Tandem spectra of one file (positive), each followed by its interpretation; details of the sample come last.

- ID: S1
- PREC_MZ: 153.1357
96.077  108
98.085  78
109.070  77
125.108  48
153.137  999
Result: Ion formula C9H17N2+; adduct and structure open. RT 6.4 min.

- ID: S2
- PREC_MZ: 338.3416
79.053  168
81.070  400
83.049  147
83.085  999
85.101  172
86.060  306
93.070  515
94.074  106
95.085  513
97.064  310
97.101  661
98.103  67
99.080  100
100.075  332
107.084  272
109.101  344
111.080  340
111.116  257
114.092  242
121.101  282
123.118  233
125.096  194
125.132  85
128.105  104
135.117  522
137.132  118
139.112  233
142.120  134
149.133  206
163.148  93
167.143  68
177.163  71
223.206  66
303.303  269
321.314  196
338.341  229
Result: Likely formula C22H43NO ([M+H]+, ion C22H44NO+). Class: Fatty Acyls. (p = 0.96). RT 6.5 min.
Assigned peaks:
- 338.341: C22H44NO+ precursor
- 321.314: C22H41O+ loss of NH3
- 303.303: C22H39+ loss of H2O + NH3
- 223.206: C15H27O+
- 177.163: C13H21+
- 167.143: C11H19O+
- 163.148: C12H19+
- 137.132: C10H17+
- 125.132: C9H17+
- 125.096: C8H13O+
- 121.101: C9H13+
- 111.116: C8H15+
- 111.080: C7H11O+
- 109.101: C8H13+
- 100.075: C5H10NO+
- 99.080: C6H11O+
- 97.101: C7H13+
- 97.064: C6H9O+
- 95.085: C7H11+
- 93.070: C7H9+
- 86.060: C4H8NO+
- 85.101: C6H13+
- 83.085: C6H11+
- 83.049: C5H7O+
- 81.070: C6H9+
- 79.053: C6H7+

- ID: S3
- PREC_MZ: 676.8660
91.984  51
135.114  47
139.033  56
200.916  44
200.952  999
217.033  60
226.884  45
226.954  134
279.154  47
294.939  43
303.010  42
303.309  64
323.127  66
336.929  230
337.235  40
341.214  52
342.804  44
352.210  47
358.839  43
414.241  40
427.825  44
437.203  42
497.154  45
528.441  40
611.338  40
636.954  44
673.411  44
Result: Likely inorganic or metal-containing ion. This scan alone may not settle the call. (p = 0.78). RT 6.6 min.

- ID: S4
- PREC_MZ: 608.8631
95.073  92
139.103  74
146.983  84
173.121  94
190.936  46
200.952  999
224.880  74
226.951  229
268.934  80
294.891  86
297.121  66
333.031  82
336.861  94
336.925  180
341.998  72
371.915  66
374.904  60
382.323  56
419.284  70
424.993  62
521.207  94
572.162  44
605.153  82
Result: Likely inorganic or metal-containing ion. This scan alone may not settle the call. (p = 0.63). RT 6.4 min.

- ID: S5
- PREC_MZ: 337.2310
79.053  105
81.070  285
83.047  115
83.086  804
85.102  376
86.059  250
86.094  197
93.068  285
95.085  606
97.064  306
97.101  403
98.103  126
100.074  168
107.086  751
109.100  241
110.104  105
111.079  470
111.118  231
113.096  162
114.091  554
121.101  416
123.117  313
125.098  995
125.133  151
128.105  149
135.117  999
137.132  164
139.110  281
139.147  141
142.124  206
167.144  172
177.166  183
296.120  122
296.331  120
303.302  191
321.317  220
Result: Low-mass fragments fit 139.147 C10H19+, 137.132 C10H17+, 125.133 C9H17+, 123.117 C9H15+, 121.101 C9H13+, 114.091 C6H12NO+, 113.096 C7H13O+, 109.100 C8H13+, 107.086 C8H11+, 97.101 C7H13+, 95.085 C7H11+, 86.059 C4H8NO+, 85.102 C6H13+, 83.086 C6H11+, 81.070 C6H9+, 79.053 C6H7+. RT 6.4 min.

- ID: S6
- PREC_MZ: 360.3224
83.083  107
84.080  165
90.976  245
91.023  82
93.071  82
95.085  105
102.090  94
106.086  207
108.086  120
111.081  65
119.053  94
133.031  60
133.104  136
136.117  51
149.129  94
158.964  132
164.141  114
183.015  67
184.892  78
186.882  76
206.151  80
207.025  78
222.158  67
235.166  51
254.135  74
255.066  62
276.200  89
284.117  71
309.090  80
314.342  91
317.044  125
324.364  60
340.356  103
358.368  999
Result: Ion formula C22H43NNaO+; adduct and structure open. Another ion of the same compound would help confirm this. Much of the strong signal is not assigned to this ion. RT 6.2 min.

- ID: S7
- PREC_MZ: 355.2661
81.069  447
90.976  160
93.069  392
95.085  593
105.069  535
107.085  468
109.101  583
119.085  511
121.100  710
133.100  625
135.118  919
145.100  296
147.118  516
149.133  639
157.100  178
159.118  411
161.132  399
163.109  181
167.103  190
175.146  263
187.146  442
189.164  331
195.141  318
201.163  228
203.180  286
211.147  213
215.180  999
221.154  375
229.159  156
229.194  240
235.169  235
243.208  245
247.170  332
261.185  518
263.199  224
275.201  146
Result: Low-mass fragments fit 145.100 C11H13+, 133.100 C10H13+, 121.100 C9H13+, 119.085 C9H11+, 109.101 C8H13+, 107.085 C8H11+, 105.069 C8H9+, 95.085 C7H11+, 93.069 C7H9+, 81.069 C6H9+. RT 6.1 min.

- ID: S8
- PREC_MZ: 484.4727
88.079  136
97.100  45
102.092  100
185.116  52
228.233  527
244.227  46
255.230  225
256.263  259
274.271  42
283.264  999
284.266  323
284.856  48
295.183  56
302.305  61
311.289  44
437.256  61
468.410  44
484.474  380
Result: Ion formula probably C30H62NO3+. (p = 0.84). RT 6.6 min.
Assigned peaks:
- 484.474: C30H62NO3+ precursor
- 302.305: C18H40NO2+
- 283.264: C18H35O2+
- 256.263: C16H34NO+
- 255.230: C16H31O2+
- 244.227: C14H30NO2+
- 185.116: C10H17O3+
- 102.092: C5H12NO+
- 97.100: C7H13+
Chance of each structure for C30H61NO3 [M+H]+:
- CCCCCCCCCCCCCCCC(=O)OCCN(CCO)CCCCCCCCCC (in silico), p=0.10
- none of these, p=0.90

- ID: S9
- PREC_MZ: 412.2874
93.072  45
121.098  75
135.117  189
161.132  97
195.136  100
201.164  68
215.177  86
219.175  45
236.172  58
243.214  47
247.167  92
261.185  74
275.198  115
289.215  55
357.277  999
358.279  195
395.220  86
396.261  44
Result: Low-mass fragments fit 161.132 C12H17+, 135.117 C10H15+. RT 6.0 min.

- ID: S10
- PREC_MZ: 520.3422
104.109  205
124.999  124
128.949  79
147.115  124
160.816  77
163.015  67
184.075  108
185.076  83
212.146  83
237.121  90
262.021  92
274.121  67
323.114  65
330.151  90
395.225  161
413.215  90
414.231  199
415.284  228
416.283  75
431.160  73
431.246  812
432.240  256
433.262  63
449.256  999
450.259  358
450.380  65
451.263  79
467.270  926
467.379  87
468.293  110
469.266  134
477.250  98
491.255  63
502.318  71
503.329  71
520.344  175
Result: Ion formula C26H51NO7P+; adduct and structure open. This scan alone may not settle the call. RT 6.0 min.

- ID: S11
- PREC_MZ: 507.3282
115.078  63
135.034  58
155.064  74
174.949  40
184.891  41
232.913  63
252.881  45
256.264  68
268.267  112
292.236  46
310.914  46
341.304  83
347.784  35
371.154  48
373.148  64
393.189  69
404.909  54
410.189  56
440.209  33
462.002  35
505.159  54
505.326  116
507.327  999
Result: Ion formula probably C29H47O7+. This scan alone may not settle the call. RT 6.6 min.

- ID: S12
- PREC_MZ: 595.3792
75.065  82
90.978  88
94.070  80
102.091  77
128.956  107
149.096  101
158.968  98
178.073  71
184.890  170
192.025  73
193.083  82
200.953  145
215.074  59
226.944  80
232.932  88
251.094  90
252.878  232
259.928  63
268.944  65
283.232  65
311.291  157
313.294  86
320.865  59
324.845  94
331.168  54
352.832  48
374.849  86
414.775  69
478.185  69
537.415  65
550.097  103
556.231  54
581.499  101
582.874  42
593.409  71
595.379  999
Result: Low-mass fragments fit 149.096 C10H13O+, 102.091 C5H12NO+. RT 6.6 min.

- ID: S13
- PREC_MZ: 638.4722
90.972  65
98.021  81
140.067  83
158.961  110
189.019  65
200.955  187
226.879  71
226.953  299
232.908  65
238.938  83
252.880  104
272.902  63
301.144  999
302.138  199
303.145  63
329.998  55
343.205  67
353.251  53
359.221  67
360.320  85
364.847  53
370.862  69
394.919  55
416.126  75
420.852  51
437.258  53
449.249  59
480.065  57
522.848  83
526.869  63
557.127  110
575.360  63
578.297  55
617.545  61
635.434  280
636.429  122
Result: Ion formula probably C33H69NO8P+. This scan alone may not settle the call. Much of the strong signal is not assigned to this ion. RT 6.5 min.

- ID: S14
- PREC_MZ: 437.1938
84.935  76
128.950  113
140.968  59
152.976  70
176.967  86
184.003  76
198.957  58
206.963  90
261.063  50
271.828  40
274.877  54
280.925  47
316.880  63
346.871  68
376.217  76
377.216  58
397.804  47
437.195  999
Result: Ion formula probably C24H30NaO6+. This scan alone may not settle the call. RT 6.1 min.

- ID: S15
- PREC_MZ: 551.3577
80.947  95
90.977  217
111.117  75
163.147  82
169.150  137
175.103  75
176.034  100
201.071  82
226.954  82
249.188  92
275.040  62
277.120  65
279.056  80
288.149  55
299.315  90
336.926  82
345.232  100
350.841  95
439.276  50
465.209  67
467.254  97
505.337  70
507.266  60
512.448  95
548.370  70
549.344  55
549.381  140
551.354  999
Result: Low-mass fragments fit 163.147 C12H19+, 111.117 C8H15+. RT 6.6 min.

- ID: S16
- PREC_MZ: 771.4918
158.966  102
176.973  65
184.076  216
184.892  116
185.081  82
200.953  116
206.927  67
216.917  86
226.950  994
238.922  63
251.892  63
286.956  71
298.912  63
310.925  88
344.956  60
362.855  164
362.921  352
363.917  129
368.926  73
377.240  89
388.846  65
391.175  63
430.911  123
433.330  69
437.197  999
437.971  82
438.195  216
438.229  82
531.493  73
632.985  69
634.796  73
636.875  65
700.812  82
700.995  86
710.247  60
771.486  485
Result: Tentatively the lipid PS 34:5 (C40H68NO10P, [M+NH4]+). RT 6.6 min.

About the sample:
Instrument: maXis
Study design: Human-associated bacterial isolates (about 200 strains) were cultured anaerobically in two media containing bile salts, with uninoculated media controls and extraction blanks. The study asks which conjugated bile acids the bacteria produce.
Extract: methanol
Time: 72 h anaerobic incubation
Strain: Enterococcus faecium ERV102
Run type: medium control
Medium: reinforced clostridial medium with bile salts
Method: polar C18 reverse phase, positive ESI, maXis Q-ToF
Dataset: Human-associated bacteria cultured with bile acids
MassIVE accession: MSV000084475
